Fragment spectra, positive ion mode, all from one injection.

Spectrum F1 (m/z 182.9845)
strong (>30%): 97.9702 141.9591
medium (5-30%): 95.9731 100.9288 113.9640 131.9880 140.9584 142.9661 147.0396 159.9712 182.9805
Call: Likely inorganic or metal-containing ion. This scan alone may not settle the call. Confidence 0.77. tR 46 s.

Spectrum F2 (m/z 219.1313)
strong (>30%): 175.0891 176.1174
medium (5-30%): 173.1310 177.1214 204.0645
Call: Ion formula C9H19N2O4+; adduct and structure open. This scan alone may not settle the call. Much of the strong signal is not assigned to this ion. tR 47 s.

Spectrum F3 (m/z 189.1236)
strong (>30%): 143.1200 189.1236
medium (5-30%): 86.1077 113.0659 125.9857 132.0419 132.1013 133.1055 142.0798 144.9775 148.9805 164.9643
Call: Ion formula C8H17N2O3+; adduct and structure open. tR 48 s.

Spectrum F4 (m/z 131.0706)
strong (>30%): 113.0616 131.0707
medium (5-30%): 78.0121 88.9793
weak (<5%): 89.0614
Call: Likely formula C6H10O3 ([M+H]+, ion C6H11O3+). tR 53 s.

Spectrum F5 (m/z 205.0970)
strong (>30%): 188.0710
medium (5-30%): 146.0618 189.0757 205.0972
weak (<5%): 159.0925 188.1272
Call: Likely Tryptophan, NC(Cc1c[nH]c2ccccc12)C(=O)O (C11H12N2O2, [M+H]+). Class: Indoles and derivatives. Confidence 0.83. tR 65 s.
Possible structures for C11H12N2O2 [M+H]+ (probability): Tryptophan, NC(Cc1c[nH]c2ccccc12)C(=O)O: 0.83; none of these: 0.17
Peaks: m/z 188.0710 C11H10NO2+; m/z 205.0972 C11H13N2O2+ (precursor)

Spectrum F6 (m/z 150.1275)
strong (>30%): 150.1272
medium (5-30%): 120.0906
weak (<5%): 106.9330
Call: Ion formula probably C10H16N+. This scan alone may not settle the call. tR 65 s.

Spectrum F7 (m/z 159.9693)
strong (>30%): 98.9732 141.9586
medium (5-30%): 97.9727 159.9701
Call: Ion formula probably C4H2NO4S+. This scan alone may not settle the call. Confidence 0.80. tR 80 s.
Peaks: m/z 141.9586 C4NO3S+; m/z 159.9701 C4H2NO4S+ (precursor)

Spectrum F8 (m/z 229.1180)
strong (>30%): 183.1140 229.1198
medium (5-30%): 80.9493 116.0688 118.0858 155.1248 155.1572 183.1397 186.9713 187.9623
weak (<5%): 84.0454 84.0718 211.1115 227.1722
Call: Likely formula C10H16N2O4 ([M+H]+, ion C10H17N2O4+). Class: Carboxylic acids and derivatives. This scan alone may not settle the call. Confidence 0.85. tR 97 s.
Possible structures for C10H16N2O4 [M+H]+ (probability): Pyroglutamylvaline, CC(C)C(NC(=O)C1CCC(=O)N1)C(=O)O: 0.11; none of these: 0.89
Peaks: m/z 84.0454 C4H6NO+; m/z 116.0688 C5H10NO2+; m/z 118.0858 C5H12NO2+; m/z 183.1140 C9H15N2O2+; m/z 229.1198 C10H17N2O4+ (precursor)

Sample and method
Organism or sample type: Homo sapiens
MS platform: maXis
Preparation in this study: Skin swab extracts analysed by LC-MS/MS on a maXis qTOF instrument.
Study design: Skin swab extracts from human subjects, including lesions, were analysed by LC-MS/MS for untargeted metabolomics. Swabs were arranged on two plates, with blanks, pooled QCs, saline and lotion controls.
Material: skin swab extract
Project: skin swabs
Keywords: skin swabs, lesions
